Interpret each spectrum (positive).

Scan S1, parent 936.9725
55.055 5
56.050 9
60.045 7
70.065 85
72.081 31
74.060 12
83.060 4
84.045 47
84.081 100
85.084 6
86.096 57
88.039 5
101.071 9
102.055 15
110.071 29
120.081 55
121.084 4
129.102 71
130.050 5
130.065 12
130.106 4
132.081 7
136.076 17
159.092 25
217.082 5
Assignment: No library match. No confident formula. Fragments with one fitting formula: 159.092 C10H11N2+, 136.076 C8H10NO+, 132.081 C9H10N+, 130.065 C9H8N+, 129.102 C6H13N2O+, 120.081 C8H10N+, 110.071 C5H8N3+, 102.055 C4H8NO2+, 101.071 C4H9N2O+, 86.096 C5H12N+, 84.081 C5H10N+, 84.045 C4H6NO+, 74.060 C3H8NO+, 72.081 C4H10N+, 70.065 C4H8N+, 60.045 C2H6NO+, 56.050 C3H6N+. Commonly read as 159.092 (tryptophan immonium), 136.076 (tyrosine immonium), 120.081 (phenylalanine immonium), though other structures fit. Eluted at 4.2 min.

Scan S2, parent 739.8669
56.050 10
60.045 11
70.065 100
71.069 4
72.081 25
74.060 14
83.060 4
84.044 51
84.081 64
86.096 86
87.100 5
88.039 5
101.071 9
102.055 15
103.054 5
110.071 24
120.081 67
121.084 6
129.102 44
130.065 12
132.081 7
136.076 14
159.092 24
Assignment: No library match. No confident formula. Fragments with one fitting formula: 159.092 C10H11N2+, 136.076 C8H10NO+, 132.081 C9H10N+, 130.065 C9H8N+, 129.102 C6H13N2O+, 120.081 C8H10N+, 110.071 C5H8N3+, 102.055 C4H8NO2+, 101.071 C4H9N2O+, 86.096 C5H12N+, 84.081 C5H10N+, 84.044 C4H6NO+, 74.060 C3H8NO+, 72.081 C4H10N+, 70.065 C4H8N+, 60.045 C2H6NO+, 56.050 C3H6N+. Commonly read as 159.092 (tryptophan immonium), 120.081 (phenylalanine immonium), 110.071 (histidine immonium), though other structures fit. Eluted at 4.2 min.

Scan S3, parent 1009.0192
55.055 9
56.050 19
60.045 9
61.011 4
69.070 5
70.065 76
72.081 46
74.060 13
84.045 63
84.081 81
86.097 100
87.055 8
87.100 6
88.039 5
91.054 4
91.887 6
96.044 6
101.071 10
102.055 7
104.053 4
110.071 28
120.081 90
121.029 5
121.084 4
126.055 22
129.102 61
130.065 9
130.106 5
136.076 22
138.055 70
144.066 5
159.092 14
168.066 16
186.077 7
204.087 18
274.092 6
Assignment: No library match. No confident formula. Fragments with one fitting formula: 168.066 C8H10NO3+, 159.092 C10H11N2+, 138.055 C7H8NO2+, 136.076 C8H10NO+, 130.065 C9H8N+, 129.102 C6H13N2O+, 126.055 C6H8NO2+, 120.081 C8H10N+, 110.071 C5H8N3+, 102.055 C4H8NO2+, 101.071 C4H9N2O+, 96.044 C5H6NO+, 88.039 C3H6NO2+, 87.055 C3H7N2O+, 86.097 C5H12N+, 84.081 C5H10N+, 84.045 C4H6NO+, 74.060 C3H8NO+, 72.081 C4H10N+, 70.065 C4H8N+, 69.070 C5H9+, 60.045 C2H6NO+, 56.050 C3H6N+, 55.055 C4H7+. Commonly read as 136.076 (tyrosine immonium), 120.081 (phenylalanine immonium), 110.071 (histidine immonium), though other structures fit. Eluted at 4.3 min.

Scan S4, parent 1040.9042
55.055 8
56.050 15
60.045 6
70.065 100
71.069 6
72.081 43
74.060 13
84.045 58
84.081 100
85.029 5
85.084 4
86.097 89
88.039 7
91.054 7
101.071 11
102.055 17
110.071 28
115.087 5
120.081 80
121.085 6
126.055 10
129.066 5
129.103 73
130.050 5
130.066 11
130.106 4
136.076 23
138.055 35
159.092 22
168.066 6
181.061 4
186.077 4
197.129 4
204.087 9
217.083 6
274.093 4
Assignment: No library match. No confident formula. Fragments with one fitting formula: 168.066 C8H10NO3+, 159.092 C10H11N2+, 138.055 C7H8NO2+, 136.076 C8H10NO+, 130.066 C9H8N+, 130.050 C5H8NO3+, 129.103 C6H13N2O+, 126.055 C6H8NO2+, 120.081 C8H10N+, 110.071 C5H8N3+, 102.055 C4H8NO2+, 101.071 C4H9N2O+, 91.054 C7H7+, 88.039 C3H6NO2+, 86.097 C5H12N+, 84.081 C5H10N+, 84.045 C4H6NO+, 74.060 C3H8NO+, 72.081 C4H10N+, 70.065 C4H8N+, 60.045 C2H6NO+, 56.050 C3H6N+, 55.055 C4H7+. Commonly read as 159.092 (tryptophan immonium), 136.076 (tyrosine immonium), 120.081 (phenylalanine immonium), though other structures fit. Eluted at 4.3 min.

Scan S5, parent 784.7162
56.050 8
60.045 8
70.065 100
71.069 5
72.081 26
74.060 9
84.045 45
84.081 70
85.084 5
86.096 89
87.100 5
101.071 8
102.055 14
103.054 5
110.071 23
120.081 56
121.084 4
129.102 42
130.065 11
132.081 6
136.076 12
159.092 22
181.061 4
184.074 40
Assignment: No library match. No confident formula. Fragments with one fitting formula: 159.092 C10H11N2+, 136.076 C8H10NO+, 132.081 C9H10N+, 130.065 C9H8N+, 129.102 C6H13N2O+, 120.081 C8H10N+, 110.071 C5H8N3+, 102.055 C4H8NO2+, 101.071 C4H9N2O+, 86.096 C5H12N+, 84.081 C5H10N+, 84.045 C4H6NO+, 74.060 C3H8NO+, 72.081 C4H10N+, 70.065 C4H8N+, 60.045 C2H6NO+, 56.050 C3H6N+. Commonly read as 159.092 (tryptophan immonium), 120.081 (phenylalanine immonium), 110.071 (histidine immonium), though other structures fit. Eluted at 4.3 min.

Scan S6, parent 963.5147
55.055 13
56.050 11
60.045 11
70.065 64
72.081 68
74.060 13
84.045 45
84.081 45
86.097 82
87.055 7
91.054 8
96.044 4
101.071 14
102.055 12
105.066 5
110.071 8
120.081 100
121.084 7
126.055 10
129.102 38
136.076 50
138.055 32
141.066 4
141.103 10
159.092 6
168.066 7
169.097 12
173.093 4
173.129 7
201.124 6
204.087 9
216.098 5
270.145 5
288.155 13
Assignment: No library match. No confident formula. Fragments with one fitting formula: 173.129 C8H17N2O2+, 169.097 C8H13N2O2+, 168.066 C8H10NO3+, 159.092 C10H11N2+, 141.103 C7H13N2O+, 138.055 C7H8NO2+, 136.076 C8H10NO+, 129.102 C6H13N2O+, 126.055 C6H8NO2+, 120.081 C8H10N+, 110.071 C5H8N3+, 105.066 C3H9N2O2+, 102.055 C4H8NO2+, 101.071 C4H9N2O+, 91.054 C7H7+, 87.055 C3H7N2O+, 86.097 C5H12N+, 84.081 C5H10N+, 84.045 C4H6NO+, 74.060 C3H8NO+, 72.081 C4H10N+, 70.065 C4H8N+, 60.045 C2H6NO+, 56.050 C3H6N+, 55.055 C4H7+. Commonly read as 136.076 (tyrosine immonium), 120.081 (phenylalanine immonium), 86.097 (leucine or isoleucine immonium), though other structures fit. Eluted at 4.3 min.

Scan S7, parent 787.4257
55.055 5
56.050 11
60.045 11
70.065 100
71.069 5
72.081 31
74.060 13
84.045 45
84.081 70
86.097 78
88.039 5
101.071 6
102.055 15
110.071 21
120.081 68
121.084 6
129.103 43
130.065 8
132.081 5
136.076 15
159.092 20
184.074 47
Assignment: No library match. No confident formula. Fragments with one fitting formula: 159.092 C10H11N2+, 136.076 C8H10NO+, 132.081 C9H10N+, 130.065 C9H8N+, 129.103 C6H13N2O+, 120.081 C8H10N+, 110.071 C5H8N3+, 102.055 C4H8NO2+, 101.071 C4H9N2O+, 86.097 C5H12N+, 84.081 C5H10N+, 84.045 C4H6NO+, 74.060 C3H8NO+, 72.081 C4H10N+, 70.065 C4H8N+, 60.045 C2H6NO+, 56.050 C3H6N+, 55.055 C4H7+. Commonly read as 159.092 (tryptophan immonium), 136.076 (tyrosine immonium), 120.081 (phenylalanine immonium), though other structures fit. Eluted at 4.4 min.

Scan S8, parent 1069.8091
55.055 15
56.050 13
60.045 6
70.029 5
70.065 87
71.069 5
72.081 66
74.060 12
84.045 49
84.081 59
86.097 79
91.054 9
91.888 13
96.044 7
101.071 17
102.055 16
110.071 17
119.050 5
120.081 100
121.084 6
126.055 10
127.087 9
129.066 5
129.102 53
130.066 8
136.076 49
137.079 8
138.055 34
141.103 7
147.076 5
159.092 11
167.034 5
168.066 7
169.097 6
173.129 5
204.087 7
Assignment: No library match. No confident formula. Fragments with one fitting formula: 169.097 C8H13N2O2+, 168.066 C8H10NO3+, 159.092 C10H11N2+, 147.076 C5H11N2O3+, 141.103 C7H13N2O+, 138.055 C7H8NO2+, 136.076 C8H10NO+, 130.066 C9H8N+, 129.102 C6H13N2O+, 127.087 C6H11N2O+, 126.055 C6H8NO2+, 120.081 C8H10N+, 110.071 C5H8N3+, 102.055 C4H8NO2+, 101.071 C4H9N2O+, 96.044 C5H6NO+, 91.054 C7H7+, 86.097 C5H12N+, 84.081 C5H10N+, 84.045 C4H6NO+, 74.060 C3H8NO+, 72.081 C4H10N+, 70.065 C4H8N+, 60.045 C2H6NO+, 56.050 C3H6N+, 55.055 C4H7+. Commonly read as 136.076 (tyrosine immonium), 120.081 (phenylalanine immonium), 110.071 (histidine immonium), though other structures fit. Eluted at 4.4 min.

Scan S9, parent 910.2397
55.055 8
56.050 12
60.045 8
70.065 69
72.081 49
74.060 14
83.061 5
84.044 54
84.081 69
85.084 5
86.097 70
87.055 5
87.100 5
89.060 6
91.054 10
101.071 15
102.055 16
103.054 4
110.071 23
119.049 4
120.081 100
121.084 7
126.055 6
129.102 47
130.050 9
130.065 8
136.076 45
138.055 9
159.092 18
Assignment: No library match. No confident formula. Fragments with one fitting formula: 159.092 C10H11N2+, 138.055 C7H8NO2+, 136.076 C8H10NO+, 130.065 C9H8N+, 130.050 C5H8NO3+, 129.102 C6H13N2O+, 126.055 C6H8NO2+, 120.081 C8H10N+, 110.071 C5H8N3+, 102.055 C4H8NO2+, 101.071 C4H9N2O+, 91.054 C7H7+, 89.060 C4H9O2+, 87.055 C3H7N2O+, 86.097 C5H12N+, 84.081 C5H10N+, 84.044 C4H6NO+, 74.060 C3H8NO+, 72.081 C4H10N+, 70.065 C4H8N+, 60.045 C2H6NO+, 56.050 C3H6N+, 55.055 C4H7+. Commonly read as 159.092 (tryptophan immonium), 136.076 (tyrosine immonium), 120.081 (phenylalanine immonium), though other structures fit. Eluted at 4.4 min.

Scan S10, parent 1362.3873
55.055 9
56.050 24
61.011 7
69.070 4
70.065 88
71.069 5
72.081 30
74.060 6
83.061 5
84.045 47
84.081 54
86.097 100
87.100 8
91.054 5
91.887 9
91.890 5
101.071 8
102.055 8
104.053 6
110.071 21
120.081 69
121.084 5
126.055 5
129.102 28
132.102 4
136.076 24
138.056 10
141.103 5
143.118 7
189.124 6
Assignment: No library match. No confident formula. Fragments with one fitting formula: 143.118 C7H15N2O+, 138.056 C7H8NO2+, 136.076 C8H10NO+, 129.102 C6H13N2O+, 126.055 C6H8NO2+, 120.081 C8H10N+, 110.071 C5H8N3+, 102.055 C4H8NO2+, 101.071 C4H9N2O+, 86.097 C5H12N+, 84.081 C5H10N+, 84.045 C4H6NO+, 74.060 C3H8NO+, 72.081 C4H10N+, 70.065 C4H8N+, 56.050 C3H6N+. Commonly read as 136.076 (tyrosine immonium), 120.081 (phenylalanine immonium), 110.071 (histidine immonium), though other structures fit. Eluted at 4.4 min.

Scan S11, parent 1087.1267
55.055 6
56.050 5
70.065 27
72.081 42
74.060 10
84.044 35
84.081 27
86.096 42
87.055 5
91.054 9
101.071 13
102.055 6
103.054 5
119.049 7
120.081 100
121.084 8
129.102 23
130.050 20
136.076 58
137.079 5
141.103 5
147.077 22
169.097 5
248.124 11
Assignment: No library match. No confident formula. Fragments with one fitting formula: 169.097 C8H13N2O2+, 147.077 C5H11N2O3+, 141.103 C7H13N2O+, 136.076 C8H10NO+, 130.050 C5H8NO3+, 129.102 C6H13N2O+, 120.081 C8H10N+, 102.055 C4H8NO2+, 101.071 C4H9N2O+, 91.054 C7H7+, 86.096 C5H12N+, 84.081 C5H10N+, 84.044 C4H6NO+, 74.060 C3H8NO+, 72.081 C4H10N+, 70.065 C4H8N+, 56.050 C3H6N+, 55.055 C4H7+. Commonly read as 136.076 (tyrosine immonium), 120.081 (phenylalanine immonium), 86.096 (leucine or isoleucine immonium), though other structures fit. Eluted at 4.5 min.

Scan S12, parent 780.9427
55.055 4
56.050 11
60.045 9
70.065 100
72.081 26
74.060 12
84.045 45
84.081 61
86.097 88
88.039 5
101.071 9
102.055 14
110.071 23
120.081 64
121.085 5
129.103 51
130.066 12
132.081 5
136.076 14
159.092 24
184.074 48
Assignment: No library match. No confident formula. Fragments with one fitting formula: 159.092 C10H11N2+, 136.076 C8H10NO+, 130.066 C9H8N+, 129.103 C6H13N2O+, 120.081 C8H10N+, 110.071 C5H8N3+, 102.055 C4H8NO2+, 101.071 C4H9N2O+, 88.039 C3H6NO2+, 86.097 C5H12N+, 84.081 C5H10N+, 84.045 C4H6NO+, 74.060 C3H8NO+, 72.081 C4H10N+, 70.065 C4H8N+, 60.045 C2H6NO+, 56.050 C3H6N+. Commonly read as 159.092 (tryptophan immonium), 120.081 (phenylalanine immonium), 110.071 (histidine immonium), though other structures fit. Eluted at 4.5 min.

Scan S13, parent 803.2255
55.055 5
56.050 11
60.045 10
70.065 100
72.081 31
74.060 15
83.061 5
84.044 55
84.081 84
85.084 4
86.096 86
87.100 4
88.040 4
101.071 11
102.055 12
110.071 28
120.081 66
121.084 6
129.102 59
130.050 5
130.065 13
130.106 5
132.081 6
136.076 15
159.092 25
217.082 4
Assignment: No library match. No confident formula. Fragments with one fitting formula: 159.092 C10H11N2+, 136.076 C8H10NO+, 132.081 C9H10N+, 130.065 C9H8N+, 129.102 C6H13N2O+, 120.081 C8H10N+, 110.071 C5H8N3+, 102.055 C4H8NO2+, 101.071 C4H9N2O+, 86.096 C5H12N+, 84.081 C5H10N+, 84.044 C4H6NO+, 83.061 C4H7N2+, 74.060 C3H8NO+, 72.081 C4H10N+, 70.065 C4H8N+, 60.045 C2H6NO+, 56.050 C3H6N+. Commonly read as 159.092 (tryptophan immonium), 136.076 (tyrosine immonium), 120.081 (phenylalanine immonium), though other structures fit. Eluted at 4.5 min.

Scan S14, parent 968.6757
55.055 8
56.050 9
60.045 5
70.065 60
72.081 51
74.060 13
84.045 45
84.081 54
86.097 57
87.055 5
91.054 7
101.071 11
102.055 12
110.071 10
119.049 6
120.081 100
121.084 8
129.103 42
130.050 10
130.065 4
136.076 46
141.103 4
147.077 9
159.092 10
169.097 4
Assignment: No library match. No confident formula. Fragments with one fitting formula: 159.092 C10H11N2+, 147.077 C5H11N2O3+, 136.076 C8H10NO+, 130.050 C5H8NO3+, 129.103 C6H13N2O+, 120.081 C8H10N+, 110.071 C5H8N3+, 102.055 C4H8NO2+, 101.071 C4H9N2O+, 91.054 C7H7+, 87.055 C3H7N2O+, 86.097 C5H12N+, 84.081 C5H10N+, 84.045 C4H6NO+, 74.060 C3H8NO+, 72.081 C4H10N+, 70.065 C4H8N+, 60.045 C2H6NO+, 56.050 C3H6N+, 55.055 C4H7+. Commonly read as 136.076 (tyrosine immonium), 120.081 (phenylalanine immonium), 86.097 (leucine or isoleucine immonium), though other structures fit. Eluted at 4.5 min.

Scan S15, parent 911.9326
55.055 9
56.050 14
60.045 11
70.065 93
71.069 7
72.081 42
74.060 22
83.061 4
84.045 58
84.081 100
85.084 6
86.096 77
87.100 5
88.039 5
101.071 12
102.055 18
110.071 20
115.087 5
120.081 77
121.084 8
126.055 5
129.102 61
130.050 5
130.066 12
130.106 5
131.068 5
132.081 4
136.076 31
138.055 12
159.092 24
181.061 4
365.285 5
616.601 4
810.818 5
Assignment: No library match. No confident formula. Fragments with one fitting formula: 159.092 C10H11N2+, 138.055 C7H8NO2+, 136.076 C8H10NO+, 130.066 C9H8N+, 130.050 C5H8NO3+, 129.102 C6H13N2O+, 120.081 C8H10N+, 110.071 C5H8N3+, 102.055 C4H8NO2+, 101.071 C4H9N2O+, 86.096 C5H12N+, 84.081 C5H10N+, 84.045 C4H6NO+, 74.060 C3H8NO+, 72.081 C4H10N+, 70.065 C4H8N+, 60.045 C2H6NO+, 56.050 C3H6N+, 55.055 C4H7+. Commonly read as 159.092 (tryptophan immonium), 136.076 (tyrosine immonium), 120.081 (phenylalanine immonium), though other structures fit. Eluted at 4.6 min.

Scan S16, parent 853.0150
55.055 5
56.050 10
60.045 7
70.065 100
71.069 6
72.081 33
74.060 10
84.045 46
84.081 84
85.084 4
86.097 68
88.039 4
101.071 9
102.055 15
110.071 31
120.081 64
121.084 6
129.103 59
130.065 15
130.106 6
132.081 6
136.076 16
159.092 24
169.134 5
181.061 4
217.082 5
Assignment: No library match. No confident formula. Fragments with one fitting formula: 159.092 C10H11N2+, 136.076 C8H10NO+, 132.081 C9H10N+, 130.065 C9H8N+, 129.103 C6H13N2O+, 120.081 C8H10N+, 110.071 C5H8N3+, 102.055 C4H8NO2+, 101.071 C4H9N2O+, 86.097 C5H12N+, 84.081 C5H10N+, 84.045 C4H6NO+, 74.060 C3H8NO+, 72.081 C4H10N+, 70.065 C4H8N+, 60.045 C2H6NO+, 56.050 C3H6N+, 55.055 C4H7+. Commonly read as 159.092 (tryptophan immonium), 136.076 (tyrosine immonium), 120.081 (phenylalanine immonium), though other structures fit. Eluted at 4.6 min.

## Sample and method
Organism: Homo sapiens
Instrument: Q Exactive
Study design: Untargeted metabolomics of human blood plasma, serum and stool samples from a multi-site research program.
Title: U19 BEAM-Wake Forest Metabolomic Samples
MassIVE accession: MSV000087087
